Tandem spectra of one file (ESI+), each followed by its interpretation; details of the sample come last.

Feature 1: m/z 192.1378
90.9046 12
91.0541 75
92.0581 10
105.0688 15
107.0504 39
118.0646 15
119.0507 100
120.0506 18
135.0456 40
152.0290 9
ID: [M+H]+ of C12H17NO; best candidate, uncertain: DEET, CCN(CC)C(=O)c1cccc(C)c1. A better scan would help confirm this. Retention time: 5.9 min.
Possible structures for C12H17NO [M+H]+ (probability): DEET, CCN(CC)C(=O)c1cccc(C)c1, p=0.53 | N,N-diethyl-4-methylbenzamide, CCN(CC)C(=O)c1ccc(C)cc1, p=0.05 | none of these, p=0.42
Peak assignments: 91.0541 C7H7+ loss of C5H11NO | 105.0688 C8H9+ loss of C4H9NO | 107.0504 C7H7O+ loss of C5H11N | 118.0646 C8H8N+ loss of C4H10O | 119.0507 C8H7O+ loss of C4H11N

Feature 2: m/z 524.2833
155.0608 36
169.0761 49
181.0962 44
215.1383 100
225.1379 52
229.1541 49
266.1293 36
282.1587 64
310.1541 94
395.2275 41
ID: Not annotated. Retention time: 4.0 min.

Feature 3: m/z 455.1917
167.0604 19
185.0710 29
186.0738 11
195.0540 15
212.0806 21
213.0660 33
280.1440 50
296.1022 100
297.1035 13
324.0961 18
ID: Best ion formula, uncertain: C23H27N4O6+. Retention time: 5.3 min.
Peak assignments: 167.0604 C11H7N2+ | 185.0710 C11H9N2O+ | 195.0540 C12H7N2O+ | 212.0806 C12H10N3O+ | 213.0660 C12H9N2O2+ | 280.1440 C17H18N3O+ loss of C6H9NO5 | 296.1022 C16H14N3O3+ loss of C7H13NO3 | 324.0961 C17H14N3O4+ loss of C6H13NO2

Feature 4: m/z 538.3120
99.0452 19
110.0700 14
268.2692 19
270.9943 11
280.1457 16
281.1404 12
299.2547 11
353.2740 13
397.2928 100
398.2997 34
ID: Likely the lipid PE 20:1;O (C25H48NO9P, [M+H]+). A better scan would help confirm this. Retention time: 6.3 min.
Peak assignments: 99.0452 C5H7O2+ | 281.1404 C15H21O5+ | 397.2928 C23H41O5+ loss of C2H8NO4P | 398.2997 C19H45NO5P+ loss of C6H4O4

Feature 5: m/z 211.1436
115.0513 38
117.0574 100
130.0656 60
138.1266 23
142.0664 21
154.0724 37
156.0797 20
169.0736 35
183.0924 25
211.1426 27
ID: Tentatively Cyclo(proline-leucine), CC(C)CC1NC(=O)C2CCCN2C1=O or a related isomer (C11H18N2O2, [M+H]+). A better scan would help confirm this. Retention time: 4.2 min.
Possible structures for C11H18N2O2 [M+H]+ (probability): Cyclo(proline-leucine), CC(C)CC1NC(=O)C2CCCN2C1=O, p=0.51 | none of these, p=0.49
Peak assignments: 115.0513 C4H7N2O2+ loss of C7H12 | 130.0656 C9H8N+ loss of C2H11NO2 | 138.1266 C9H16N+ loss of C2H3NO2 | 211.1426 C11H19N2O2+ precursor

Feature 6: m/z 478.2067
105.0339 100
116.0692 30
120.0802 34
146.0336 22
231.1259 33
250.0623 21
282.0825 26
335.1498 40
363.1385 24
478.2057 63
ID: Fragments with one fitting formula: 116.0692 C5H10NO2+. Retention time: 5.1 min.

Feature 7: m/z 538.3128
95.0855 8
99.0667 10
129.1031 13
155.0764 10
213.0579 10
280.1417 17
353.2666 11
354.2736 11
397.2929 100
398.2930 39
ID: Likely the lipid PE 20:1;O (C25H48NO9P, [M+H]+). Retention time: 6.3 min.
Peak assignments: 95.0855 C7H11+ | 353.2666 C21H37O4+ loss of C4H12NO5P | 354.2736 C17H41NO4P+ loss of C8H8O5 | 397.2929 C23H41O5+ loss of C2H8NO4P | 398.2930 C22H40NO5+ loss of C3H9O4P

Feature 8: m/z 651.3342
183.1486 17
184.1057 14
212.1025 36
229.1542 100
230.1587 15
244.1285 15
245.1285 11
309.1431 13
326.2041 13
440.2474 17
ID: Ion C30H47N6O10+, likely [M+H]+ of C30H46N6O10; structure open. A better scan would help confirm this. Retention time: 4.0 min.
Peak assignments: 183.1486 C10H19N2O+ | 212.1025 C9H14N3O3+ | 229.1542 C11H21N2O3+ | 244.1285 C10H18N3O4+ | 245.1285 C14H17N2O2+

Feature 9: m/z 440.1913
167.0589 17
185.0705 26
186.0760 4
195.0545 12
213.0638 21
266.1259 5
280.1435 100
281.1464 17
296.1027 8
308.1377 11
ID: Ion C22H26N5O5+, likely [M+H]+ of C22H25N5O5; structure open. Retention time: 5.1 min.
Possible structures for C22H25N5O5 [M+H]+ (probability): CC(C)CC(NC(=O)c1cc2c(cn1)[nH]c1ccccc12)C(=O)NC(CC(N)=O)C(=O)O (in silico), p=0.18 | none of these, p=0.82
Peak assignments: 167.0589 C11H7N2+ | 185.0705 C11H9N2O+ | 195.0545 C12H7N2O+

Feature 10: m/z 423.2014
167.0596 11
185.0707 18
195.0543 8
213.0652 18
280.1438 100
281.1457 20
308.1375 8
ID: Tentatively CC(C)CC(NC(=O)c1cc2c(cn1)[nH]c1ccccc12)C(=O)N1CCCC1C(=O)O or a related isomer (C23H26N4O4, [M+H]+). Likely class: Carboxylic acids and derivatives. Retention time: 5.8 min.
Possible structures for C23H26N4O4 [M+H]+ (probability): CC(C)CC(NC(=O)c1cc2c(cn1)[nH]c1ccccc12)C(=O)N1CCCC1C(=O)O, p=0.67 | CCC(C)C(NC(=O)c1cc2c(cn1)[nH]c1ccccc12)C(=O)N1CCCC1C(=O)O, p=0.06 | none of these, p=0.27
Peak assignments: 167.0596 C11H7N2+ | 185.0707 C11H9N2O+ | 195.0543 C12H7N2O+ | 213.0652 C12H9N2O2+ | 280.1438 C17H18N3O+ loss of C6H9NO3 | 308.1375 C18H18N3O2+ loss of C5H9NO2

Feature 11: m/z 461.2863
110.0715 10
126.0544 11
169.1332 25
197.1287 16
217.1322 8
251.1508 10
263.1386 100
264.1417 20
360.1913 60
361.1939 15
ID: Tentative formulas, best first: C22H41N2O8+, score 0.21. Retention time: 3.3 min.

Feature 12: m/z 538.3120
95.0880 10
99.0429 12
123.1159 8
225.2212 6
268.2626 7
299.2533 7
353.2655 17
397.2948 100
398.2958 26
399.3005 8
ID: Best ion formula, uncertain: C25H49NO9P+. Likely class: Glycerophospholipids. Retention time: 6.4 min.
Peak assignments: 99.0429 C5H7O2+ | 123.1159 C9H15+ | 225.2212 C15H29O+ | 268.2626 C17H34NO+ | 353.2655 C21H37O4+ loss of C4H12NO5P | 397.2948 C23H41O5+ loss of C2H8NO4P

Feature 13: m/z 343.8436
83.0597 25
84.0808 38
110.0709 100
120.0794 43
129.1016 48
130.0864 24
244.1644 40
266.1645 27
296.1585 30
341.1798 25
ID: Fragments with one fitting formula: 84.0808 C5H10N+. Retention time: 4.7 min.

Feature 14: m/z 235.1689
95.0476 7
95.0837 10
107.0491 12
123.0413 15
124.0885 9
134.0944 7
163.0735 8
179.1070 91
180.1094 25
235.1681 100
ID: Ion C15H23O2+, likely [M+H]+ of C15H22O2; structure open. Retention time: 6.7 min.
Peak assignments: 95.0476 C6H7O+ loss of C9H16O | 95.0837 C7H11+ loss of C8H12O2 | 107.0491 C7H7O+ loss of C8H16O | 179.1070 C11H15O2+ loss of C4H8 | 235.1681 C15H23O2+ precursor

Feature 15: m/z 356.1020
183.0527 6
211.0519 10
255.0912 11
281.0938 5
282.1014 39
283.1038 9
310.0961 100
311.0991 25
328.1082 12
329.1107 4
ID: Tentatively Pityriacitrin B, O=C(O)c1cc2c([nH]c3ccccc32)c(C(=O)c2c[nH]c3ccccc23)n1 or a related isomer (C21H13N3O3, [M+H]+). Retention time: 6.0 min.
Possible structures for C21H13N3O3 [M+H]+ (probability): Pityriacitrin B, O=C(O)c1cc2c([nH]c3ccccc32)c(C(=O)c2c[nH]c3ccccc23)n1, p=0.43 | O=C(O)c1cc2c([nH]c3ccccc32)c(=O)c(-c2c[nH]c3ccccc23)n1, p=0.10 | none of these, p=0.47
Peak assignments: 255.0912 C18H11N2+ loss of C3H3NO3 | 282.1014 C19H12N3+ loss of C2H2O3 | 310.0961 C20H12N3O+ loss of CH2O2 | 328.1082 C20H14N3O2+ loss of CO

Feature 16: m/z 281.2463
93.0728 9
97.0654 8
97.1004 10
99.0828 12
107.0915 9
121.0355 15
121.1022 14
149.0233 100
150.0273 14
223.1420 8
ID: Best ion formula, uncertain: C18H33O2+. A better scan would help confirm this. Some main peaks are unassigned, so the spectrum may be mixed. Retention time: 7.4 min.

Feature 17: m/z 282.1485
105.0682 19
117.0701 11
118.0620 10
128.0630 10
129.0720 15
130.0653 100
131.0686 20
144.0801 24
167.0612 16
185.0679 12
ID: Best ion formula, uncertain: C18H20NO2+. Retention time: 5.0 min.
Possible structures (probability): 1-phenyl-2-(4-phenylmorpholin-4-ium-4-yl)ethanone, O=C(C[N+]1(c2ccccc2)CCOCC1)c1ccccc1 as [M]+, p=0.27 | CC12COCC1C(c1ccccc1)ON2c1ccccc1 as [M+H]+, p=0.11 | (8-methyl-1,2,3,4-tetrahydroquinolin-7-yl)methyl benzoate, Cc1c(COC(=O)c2ccccc2)ccc2c1NCCC2 as [M+H]+, p=0.04 | none of these, p=0.58
Peak assignments: 105.0682 C8H9+ loss of C10H11NO2 | 117.0701 C9H9+ loss of C9H11NO2 | 130.0653 C9H8N+ loss of C9H12O2 | 144.0801 C10H10N+ loss of C8H10O2

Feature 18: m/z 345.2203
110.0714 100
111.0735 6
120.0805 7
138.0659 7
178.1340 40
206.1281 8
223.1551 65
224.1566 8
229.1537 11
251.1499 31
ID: Probably not a sample metabolite as such: magnesium adduct ion, MgC13H34N2O5Na+. Retention time: 3.9 min.

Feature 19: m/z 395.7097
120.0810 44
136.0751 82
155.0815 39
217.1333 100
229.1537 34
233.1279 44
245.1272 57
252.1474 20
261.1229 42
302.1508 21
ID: Not annotated. Retention time: 3.9 min.

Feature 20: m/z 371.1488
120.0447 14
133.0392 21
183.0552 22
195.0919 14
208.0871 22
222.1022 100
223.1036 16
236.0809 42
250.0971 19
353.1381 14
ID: Neutral losses: H2O to 353.1381. Retention time: 5.2 min.

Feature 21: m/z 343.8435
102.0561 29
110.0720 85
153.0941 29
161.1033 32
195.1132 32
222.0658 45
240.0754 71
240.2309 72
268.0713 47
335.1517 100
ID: Fragments with one fitting formula: 102.0561 C4H8NO2+. Retention time: 5.3 min.

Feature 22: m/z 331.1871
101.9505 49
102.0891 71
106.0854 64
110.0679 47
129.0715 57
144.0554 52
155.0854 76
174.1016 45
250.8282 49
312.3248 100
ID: Best ion formula, uncertain: C18H28NaO4+. Another ion of the same compound would help confirm this. Retention time: 6.7 min.

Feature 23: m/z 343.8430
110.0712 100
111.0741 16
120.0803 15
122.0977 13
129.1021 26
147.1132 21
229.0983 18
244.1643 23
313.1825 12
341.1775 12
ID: Fragments with one fitting formula: 122.0977 C8H12N+. Retention time: 4.1 min.

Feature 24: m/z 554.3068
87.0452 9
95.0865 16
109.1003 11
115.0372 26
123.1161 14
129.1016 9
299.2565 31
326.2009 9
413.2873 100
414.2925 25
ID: Best ion formula, uncertain: C25H49NO10P+. Likely class: Glycerophospholipids. Retention time: 6.2 min.
Peak assignments: 87.0452 C4H7O2+ | 95.0865 C7H11+ | 109.1003 C8H13+ | 115.0372 C5H7O3+ | 123.1161 C9H15+ | 299.2565 C18H35O3+ | 413.2873 C23H41O6+ loss of C2H8NO4P

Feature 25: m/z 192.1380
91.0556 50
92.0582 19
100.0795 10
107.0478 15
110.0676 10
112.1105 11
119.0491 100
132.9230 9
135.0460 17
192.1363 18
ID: [M+H]+ of C12H17NO; best candidate, uncertain: DEET, CCN(CC)C(=O)c1cccc(C)c1. Likely class: Benzene and substituted derivatives. Retention time: 5.3 min.
Possible structures for C12H17NO [M+H]+ (probability): DEET, CCN(CC)C(=O)c1cccc(C)c1, p=0.61 | N,N-diethyl-4-methylbenzamide, CCN(CC)C(=O)c1ccc(C)cc1, p=0.03 | none of these, p=0.36
Peak assignments: 91.0556 C7H7+ loss of C5H11NO | 107.0478 C7H7O+ loss of C5H11N | 112.1105 C7H14N+ loss of C5H4O | 119.0491 C8H7O+ loss of C4H11N | 192.1363 C12H18NO+ precursor

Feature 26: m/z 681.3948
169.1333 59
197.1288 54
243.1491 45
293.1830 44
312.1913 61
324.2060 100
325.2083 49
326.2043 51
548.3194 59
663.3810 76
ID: Neutral losses: H2O to 663.3810. Tentative formulas, best first: C35H57N2O11+, score 0.12. Retention time: 5.2 min.

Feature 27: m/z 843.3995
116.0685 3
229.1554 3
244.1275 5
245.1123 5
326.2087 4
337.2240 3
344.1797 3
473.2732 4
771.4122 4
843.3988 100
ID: Ion C41H56N8NaO10+, likely [M+Na]+ of C41H56N8O10; structure open. Another ion of the same compound would help confirm this. Retention time: 4.5 min.

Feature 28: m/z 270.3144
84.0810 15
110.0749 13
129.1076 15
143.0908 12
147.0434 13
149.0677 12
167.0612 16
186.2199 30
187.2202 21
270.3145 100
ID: Best ion formula, uncertain: C18H40N+. Some main peaks are unassigned, so the spectrum may be mixed. Retention time: 6.3 min.

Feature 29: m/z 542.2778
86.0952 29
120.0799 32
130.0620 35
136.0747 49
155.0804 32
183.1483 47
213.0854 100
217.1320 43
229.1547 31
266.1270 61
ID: Fragments with one fitting formula: 86.0952 C5H12N+. Retention time: 4.8 min.

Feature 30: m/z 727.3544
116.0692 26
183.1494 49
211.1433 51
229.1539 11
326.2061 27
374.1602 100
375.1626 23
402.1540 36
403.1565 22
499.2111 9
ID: Fragments with one fitting formula: 116.0692 C5H10NO2+. Retention time: 5.5 min.

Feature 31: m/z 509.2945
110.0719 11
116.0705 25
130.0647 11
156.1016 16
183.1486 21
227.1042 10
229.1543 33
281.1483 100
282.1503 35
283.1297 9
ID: Ion C25H41N4O7+, likely [M+H]+ of C25H40N4O7; structure open. Likely class: Polypeptides. A better scan would help confirm this. Retention time: 4.6 min.
Peak assignments: 110.0719 C5H8N3+ | 116.0705 C5H10NO2+ | 130.0647 C9H8N+ | 156.1016 C8H14NO2+ | 183.1486 C10H19N2O+ | 229.1543 C11H21N2O3+ | 283.1297 C13H19N2O5+

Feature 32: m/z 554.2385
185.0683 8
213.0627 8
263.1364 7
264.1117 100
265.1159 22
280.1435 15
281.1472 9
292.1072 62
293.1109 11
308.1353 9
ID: Best ion formula, uncertain: C31H32N5O5+. Retention time: 5.1 min.
Peak assignments: 185.0683 C6H9N4O3+ | 213.0627 C7H9N4O4+ | 281.1472 C14H21N2O4+ | 308.1353 C13H18N5O4+

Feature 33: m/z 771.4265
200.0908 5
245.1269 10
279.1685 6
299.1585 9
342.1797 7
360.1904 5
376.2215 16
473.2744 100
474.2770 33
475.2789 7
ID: Best ion formula, uncertain: C39H59N6O10+. Retention time: 4.7 min.
Peak assignments: 200.0908 C9H14NO4+

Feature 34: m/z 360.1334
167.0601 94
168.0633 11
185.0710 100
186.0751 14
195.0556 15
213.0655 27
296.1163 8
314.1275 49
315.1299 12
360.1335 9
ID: [M+H]+ of C21H17N3O3, probably O=C(NC(Cc1ccccc1)C(=O)O)c1nccc2c1[nH]c1ccccc12. Likely class: Carboxylic acids and derivatives. Retention time: 6.0 min.
Possible structures for C21H17N3O3 [M+H]+ (probability): O=C(NC(Cc1ccccc1)C(=O)O)c1nccc2c1[nH]c1ccccc12, p=0.73 | O=C(NC(Cc1ccccc1)C(=O)O)c1cc2c(cn1)[nH]c1ccccc12, p=0.06 | none of these, p=0.21
Peak assignments: 167.0601 C11H7N2+ (piece *c1nccc2c1[nH]c1ccccc12) | 185.0710 C11H9N2O+ loss of C10H9NO2 | 195.0556 C12H7N2O+ (piece *C(=O)c1nccc2c1[nH]c1ccccc12) | 213.0655 C12H9N2O2+ loss of C9H9NO | 296.1163 C20H14N3+ loss of CH2O2 + H2O | 314.1275 C20H16N3O+ loss of CH2O2 | 360.1335 C21H18N3O3+ precursor

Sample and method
Source given for the study: environmental samples
MS platform: maXis
Preparation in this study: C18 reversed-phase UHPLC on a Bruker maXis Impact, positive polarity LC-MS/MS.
Material: bacterial isolate
Setting: cave
Study: Cave Bacteria Metabolic Profiling
Keywords: Cave Bacteria
